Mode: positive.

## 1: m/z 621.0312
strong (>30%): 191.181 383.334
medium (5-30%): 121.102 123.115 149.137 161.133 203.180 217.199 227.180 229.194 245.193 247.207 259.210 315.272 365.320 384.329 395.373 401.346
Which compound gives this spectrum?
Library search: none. Formula: undetermined. Eluted at 12.7 min.

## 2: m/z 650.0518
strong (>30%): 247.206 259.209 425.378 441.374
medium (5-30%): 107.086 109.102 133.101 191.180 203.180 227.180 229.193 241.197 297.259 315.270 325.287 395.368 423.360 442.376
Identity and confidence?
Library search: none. Formula: undetermined. Fragments with one fitting formula: 109.102 C8H13+, 107.086 C8H11+. Eluted at 12.7 min.

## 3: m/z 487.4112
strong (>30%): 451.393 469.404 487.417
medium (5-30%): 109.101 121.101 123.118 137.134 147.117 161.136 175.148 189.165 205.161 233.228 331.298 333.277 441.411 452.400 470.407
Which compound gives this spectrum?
Ion formula probably C32H55O3+. Estimated probability 0.81. Eluted at 12.7 min.
Peak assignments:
- 109.101: C8H13+
- 137.134: C10H17+
- 189.165: C14H21+
- 233.228: C17H29+
- 331.298: C23H39O+
- 333.277: C22H37O2+
- 441.411: C31H53O+
- 451.393: C32H51O+
- 469.404: C32H53O2+
- 487.417: C32H55O3+ precursor

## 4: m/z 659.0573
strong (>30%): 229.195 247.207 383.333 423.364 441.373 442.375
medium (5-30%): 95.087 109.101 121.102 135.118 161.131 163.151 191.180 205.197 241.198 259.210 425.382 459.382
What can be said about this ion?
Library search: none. Formula: undetermined. Fragments with one fitting formula: 95.087 C7H11+. Eluted at 12.8 min.

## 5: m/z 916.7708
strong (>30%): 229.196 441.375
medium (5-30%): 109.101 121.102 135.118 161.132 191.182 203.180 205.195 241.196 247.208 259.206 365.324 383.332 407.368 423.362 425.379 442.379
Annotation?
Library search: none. Formula: undetermined. Eluted at 12.8 min.

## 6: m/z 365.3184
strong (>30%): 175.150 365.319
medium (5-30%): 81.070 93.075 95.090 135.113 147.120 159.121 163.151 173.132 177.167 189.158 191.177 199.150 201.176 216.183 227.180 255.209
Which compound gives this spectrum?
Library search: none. Formula candidates: C27H41+ (score 0.23, explains 39%); C22H41N2O2+ (score 0.10, explains 58%). Fragments with one fitting formula: 81.070 C6H9+. Eluted at 12.8 min.

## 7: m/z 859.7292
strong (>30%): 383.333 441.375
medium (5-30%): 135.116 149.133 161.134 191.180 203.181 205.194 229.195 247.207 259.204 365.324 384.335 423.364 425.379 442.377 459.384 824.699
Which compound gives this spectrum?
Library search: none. Formula: undetermined. Eluted at 12.8 min.

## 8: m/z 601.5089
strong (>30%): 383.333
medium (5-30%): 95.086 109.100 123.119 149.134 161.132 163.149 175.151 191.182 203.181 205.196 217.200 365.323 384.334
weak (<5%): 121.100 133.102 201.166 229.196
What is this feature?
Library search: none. Formula: undetermined. Fragments with one fitting formula: 95.086 C7H11+. Eluted at 12.8 min.

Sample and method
Source given for the study: eudicotyledons
Acquired on: Maxis II q-TOF
Preparation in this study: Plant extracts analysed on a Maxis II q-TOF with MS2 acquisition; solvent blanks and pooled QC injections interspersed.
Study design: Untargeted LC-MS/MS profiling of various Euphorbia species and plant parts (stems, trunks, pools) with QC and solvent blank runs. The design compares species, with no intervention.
Dataset: Various plant parts
MassIVE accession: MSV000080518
